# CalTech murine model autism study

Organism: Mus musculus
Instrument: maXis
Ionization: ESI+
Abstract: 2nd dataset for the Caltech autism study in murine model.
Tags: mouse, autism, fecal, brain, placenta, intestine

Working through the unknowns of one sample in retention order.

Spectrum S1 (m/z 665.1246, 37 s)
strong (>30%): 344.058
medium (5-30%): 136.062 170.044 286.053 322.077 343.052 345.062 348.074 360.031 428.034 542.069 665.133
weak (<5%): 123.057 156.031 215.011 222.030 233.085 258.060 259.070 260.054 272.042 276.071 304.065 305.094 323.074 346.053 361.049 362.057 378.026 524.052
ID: Formula candidates: C31H25N2O15+ (score 0.11, explains 100%).

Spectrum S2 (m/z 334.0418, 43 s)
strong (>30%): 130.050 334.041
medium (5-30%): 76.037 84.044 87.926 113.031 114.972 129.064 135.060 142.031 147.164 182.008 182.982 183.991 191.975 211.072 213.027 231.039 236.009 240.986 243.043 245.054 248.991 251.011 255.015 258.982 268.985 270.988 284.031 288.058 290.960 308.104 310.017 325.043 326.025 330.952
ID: Small ions: 130.050 C5H8NO3+, 84.044 C4H6NO+. Often a marker: 84.044 (glutamate or glutamine fragment); isomers are possible.

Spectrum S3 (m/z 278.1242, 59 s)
strong (>30%): 163.060 [C7H7N4O+] 278.122 [precursor]
medium (5-30%): 146.034 [C7H4N3O+] 164.062 237.029
weak (<5%): 98.974 118.040 134.995 149.019 150.061 164.982 165.055 171.028 173.988 177.003 195.021 205.052 207.051 209.030 217.001 219.015 235.004 236.988 253.044 260.989
ID: [M+H]+ of C12H15N5O3; best candidate, uncertain: Queuine, Nc1nc2[nH]cc(CNC3C=CC(O)C3O)c2c(=O)[nH]1. (p = 0.56).
Candidates for C12H15N5O3 [M+H]+, with the chance of each: 56% Queuine, Nc1nc2[nH]cc(CNC3C=CC(O)C3O)c2c(=O)[nH]1; 44% something else

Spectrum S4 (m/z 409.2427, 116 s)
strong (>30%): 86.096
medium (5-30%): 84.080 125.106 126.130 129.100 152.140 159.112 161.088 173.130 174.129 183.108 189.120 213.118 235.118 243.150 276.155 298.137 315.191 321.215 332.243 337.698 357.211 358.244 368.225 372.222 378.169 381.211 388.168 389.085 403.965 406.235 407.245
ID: Small ions: 125.106 C7H13N2+, 86.096 C5H12N+, 84.080 C5H10N+. Often a marker: 86.096 (leucine or isoleucine immonium), 84.080 (lysine or pipecolate immonium); isomers are possible.

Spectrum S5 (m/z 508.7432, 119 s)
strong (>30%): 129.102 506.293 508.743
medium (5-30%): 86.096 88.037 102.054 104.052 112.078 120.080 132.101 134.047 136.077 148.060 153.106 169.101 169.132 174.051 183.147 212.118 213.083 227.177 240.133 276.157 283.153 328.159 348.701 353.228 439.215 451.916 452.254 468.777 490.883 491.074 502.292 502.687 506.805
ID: Small ions: 169.101 C13H13+, 120.080 C8H10N+, 102.054 C4H8NO2+, 86.096 C5H12N+. Often a marker: 120.080 (phenylalanine immonium), 86.096 (leucine or isoleucine immonium); isomers are possible.

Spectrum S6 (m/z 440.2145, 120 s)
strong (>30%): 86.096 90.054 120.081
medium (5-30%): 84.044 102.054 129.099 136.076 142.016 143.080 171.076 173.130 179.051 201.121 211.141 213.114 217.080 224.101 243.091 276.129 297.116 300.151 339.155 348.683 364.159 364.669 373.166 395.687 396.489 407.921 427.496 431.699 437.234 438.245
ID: Small ions: 171.076 C7H11N2O3+, 120.081 C8H10N+, 102.054 C4H8NO2+, 90.054 C3H8NO2+, 86.096 C5H12N+, 84.044 C4H6NO+. Often a marker: 120.081 (phenylalanine immonium), 86.096 (leucine or isoleucine immonium), 84.044 (glutamate or glutamine fragment); isomers are possible.

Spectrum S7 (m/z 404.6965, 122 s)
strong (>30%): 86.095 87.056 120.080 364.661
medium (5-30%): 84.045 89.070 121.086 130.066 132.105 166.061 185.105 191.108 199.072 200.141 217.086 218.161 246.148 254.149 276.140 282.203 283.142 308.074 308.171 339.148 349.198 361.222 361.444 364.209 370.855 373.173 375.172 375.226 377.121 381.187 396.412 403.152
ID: Small ions: 120.080 C8H10N+, 89.070 C3H9N2O+, 87.056 C3H7N2O+, 86.095 C5H12N+. Often a marker: 120.080 (phenylalanine immonium), 86.095 (leucine or isoleucine immonium); isomers are possible.

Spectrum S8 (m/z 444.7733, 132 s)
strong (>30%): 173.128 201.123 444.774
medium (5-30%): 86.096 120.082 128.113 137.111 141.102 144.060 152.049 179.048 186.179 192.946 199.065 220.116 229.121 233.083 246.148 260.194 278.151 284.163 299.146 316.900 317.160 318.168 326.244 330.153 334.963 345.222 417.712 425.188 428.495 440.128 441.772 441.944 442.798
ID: Small ions: 141.102 C7H13N2O+, 86.096 C5H12N+.

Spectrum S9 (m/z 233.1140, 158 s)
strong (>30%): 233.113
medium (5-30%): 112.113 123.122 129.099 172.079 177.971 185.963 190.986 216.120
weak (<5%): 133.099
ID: Ion formula probably C12H18NaO3+. This ion alone may not settle the call.

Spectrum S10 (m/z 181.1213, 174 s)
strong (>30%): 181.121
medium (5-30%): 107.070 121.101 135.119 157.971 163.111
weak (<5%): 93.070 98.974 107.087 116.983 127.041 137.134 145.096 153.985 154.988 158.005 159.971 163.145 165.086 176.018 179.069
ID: Likely formula C11H16O2 ([M+H]+, ion C11H17O2+).

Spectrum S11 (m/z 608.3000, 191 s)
strong (>30%): 179.049 [C13H7O+] 608.299 [precursor]
medium (5-30%): 88.036 121.103 124.114 147.115 [C11H15+] 149.132 [C11H17+] 159.125 163.142 171.113 171.815 175.088 [C7H15N2OS+] 201.131 [C11H21OS+] 205.196 233.061 [C13H13O2S+] 240.106 [C8H18NO7+] 255.208 [C19H27+] 301.219 [C17H33O2S+] 302.219 308.088 309.091 324.163 343.209 359.224 [C19H35O4S+] 372.202 [C15H34NO7S+] 374.184 [C14H32NO8S+] 394.958 406.006 432.234 441.923 459.203 [C22H35O8S+] 479.259 525.059 533.267 [C28H41N2O6S+] 534.286 [C29H44NO6S+] 596.522
ID: [M+H-H2O]+ of C30H47N3O9S; a weak lead is LTC4, CCCCCC=CCC=CC=CC=CC(SCC(NC(=O)CCC(N)C(=O)O)C(=O)NCC(=O)O)C(O)CCCC(=O)O or something close to it. (p = 0.56).
Candidates for C30H47N3O9S [M+H-H2O]+, with the chance of each: 56% LTC4, CCCCCC=CCC=CC=CC=CC(SCC(NC(=O)CCC(N)C(=O)O)C(=O)NCC(=O)O)C(O)CCCC(=O)O; 44% something else

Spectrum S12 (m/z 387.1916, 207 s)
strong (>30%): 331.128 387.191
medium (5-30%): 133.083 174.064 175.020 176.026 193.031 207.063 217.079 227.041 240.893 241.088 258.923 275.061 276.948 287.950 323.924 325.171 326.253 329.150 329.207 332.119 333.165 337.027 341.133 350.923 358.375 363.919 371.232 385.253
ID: [M+H]+ of C21H26N2O5; a weak lead is C#CCCCCC(=O)NC(=O)CC(NC(=O)CCc1ccc(C)cc1)C(=O)O or something close to it.

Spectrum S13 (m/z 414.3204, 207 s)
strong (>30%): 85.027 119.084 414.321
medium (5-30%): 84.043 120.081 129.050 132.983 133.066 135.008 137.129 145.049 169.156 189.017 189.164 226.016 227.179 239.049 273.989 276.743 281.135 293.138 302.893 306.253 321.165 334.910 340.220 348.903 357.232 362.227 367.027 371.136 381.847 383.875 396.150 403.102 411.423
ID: Small ions: 120.081 C8H10N+, 85.027 C4H5O2+.

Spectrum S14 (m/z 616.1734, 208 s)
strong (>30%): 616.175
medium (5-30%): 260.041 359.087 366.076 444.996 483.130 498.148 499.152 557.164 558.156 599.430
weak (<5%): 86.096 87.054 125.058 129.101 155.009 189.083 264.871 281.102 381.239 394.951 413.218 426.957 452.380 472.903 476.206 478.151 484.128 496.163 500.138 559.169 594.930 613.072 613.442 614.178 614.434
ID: Small ions: 86.096 C5H12N+. Often a marker: 86.096 (leucine or isoleucine immonium); isomers are possible.

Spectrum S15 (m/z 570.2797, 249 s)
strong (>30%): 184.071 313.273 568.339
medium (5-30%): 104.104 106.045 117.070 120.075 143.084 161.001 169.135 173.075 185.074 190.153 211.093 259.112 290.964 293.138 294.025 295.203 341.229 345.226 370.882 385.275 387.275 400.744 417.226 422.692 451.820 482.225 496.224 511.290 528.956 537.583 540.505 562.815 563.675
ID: The ion is C28H45NO9P+. This scan alone may not settle the call.

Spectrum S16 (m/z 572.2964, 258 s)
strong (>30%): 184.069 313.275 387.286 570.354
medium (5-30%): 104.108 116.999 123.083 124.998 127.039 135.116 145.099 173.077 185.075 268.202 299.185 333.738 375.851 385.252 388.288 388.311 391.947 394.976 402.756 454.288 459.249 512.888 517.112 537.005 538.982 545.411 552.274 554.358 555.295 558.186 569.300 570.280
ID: Small ions: 135.116 C10H15+, 127.039 C6H7O3+.
